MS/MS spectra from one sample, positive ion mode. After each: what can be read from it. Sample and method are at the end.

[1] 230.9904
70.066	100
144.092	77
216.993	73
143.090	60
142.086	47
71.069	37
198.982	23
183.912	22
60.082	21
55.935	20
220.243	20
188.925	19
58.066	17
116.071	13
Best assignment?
No confident formula. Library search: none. The spectrum may be mixed. It comes off at 2.2 min. Collision energy 40.

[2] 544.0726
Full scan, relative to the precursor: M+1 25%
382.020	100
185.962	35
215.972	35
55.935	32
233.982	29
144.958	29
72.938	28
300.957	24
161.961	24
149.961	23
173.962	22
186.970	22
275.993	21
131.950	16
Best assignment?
Likely inorganic or metal-containing ion. Confidence 0.80. It comes off at 2.2 min. Collision energy 40.

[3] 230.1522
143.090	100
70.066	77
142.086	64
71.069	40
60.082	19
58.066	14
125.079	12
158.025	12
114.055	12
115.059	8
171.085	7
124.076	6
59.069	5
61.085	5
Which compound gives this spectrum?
Fragments with one fitting formula: 124.076 C7H10NO+, 70.066 C4H8N+, 60.082 C3H10N+, 58.066 C3H8N+. No confident formula. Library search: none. The spectrum may be mixed. It comes off at 2.2 min. Collision energy 40.

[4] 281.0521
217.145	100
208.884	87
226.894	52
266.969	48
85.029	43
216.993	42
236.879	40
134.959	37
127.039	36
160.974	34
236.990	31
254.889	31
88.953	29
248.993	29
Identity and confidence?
Likely inorganic or metal-containing ion. This scan alone may not settle the call. Confidence 0.78. The spectrum may be mixed. It comes off at 2.2 min. Collision energy 40.

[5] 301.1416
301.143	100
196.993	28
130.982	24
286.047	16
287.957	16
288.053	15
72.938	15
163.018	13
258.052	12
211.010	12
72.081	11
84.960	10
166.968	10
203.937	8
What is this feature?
Tentative composition C16H22NaO4+. This ion alone may not settle the call. The spectrum may be mixed. It comes off at 2.2 min. Collision energy 40.

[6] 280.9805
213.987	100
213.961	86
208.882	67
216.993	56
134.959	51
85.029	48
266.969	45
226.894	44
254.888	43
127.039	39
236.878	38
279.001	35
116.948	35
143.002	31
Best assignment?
Likely inorganic or metal-containing ion. This scan alone may not settle the call. Confidence 0.78. The spectrum may be mixed. It comes off at 2.2 min. Collision energy 40.

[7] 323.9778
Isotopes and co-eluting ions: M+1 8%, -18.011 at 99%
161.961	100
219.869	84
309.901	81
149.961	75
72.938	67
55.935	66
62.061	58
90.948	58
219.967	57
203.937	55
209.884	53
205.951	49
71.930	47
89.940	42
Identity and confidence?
Likely inorganic or metal-containing ion. Confidence 0.80. It comes off at 2.2 min. Collision energy 40.

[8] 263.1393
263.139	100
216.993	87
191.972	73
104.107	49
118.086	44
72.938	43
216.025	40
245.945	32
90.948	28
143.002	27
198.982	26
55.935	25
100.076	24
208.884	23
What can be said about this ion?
Tentative composition C14H19N2O3+. This spectrum alone may not be enough to confirm it. Some main peaks are unassigned, so the spectrum may be mixed. The spectrum may be mixed. It comes off at 2.2 min. Collision energy 40.

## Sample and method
Organism: Triticum aestivum
MS platform: Thermo Q Exactive HF-X Orbitrap
Sample: method: positive polarity, C18; material: grain; strain: Zhoumai 22; extract: 80% methanol; sample source: wheat grains; cultivar: ZM22
Study: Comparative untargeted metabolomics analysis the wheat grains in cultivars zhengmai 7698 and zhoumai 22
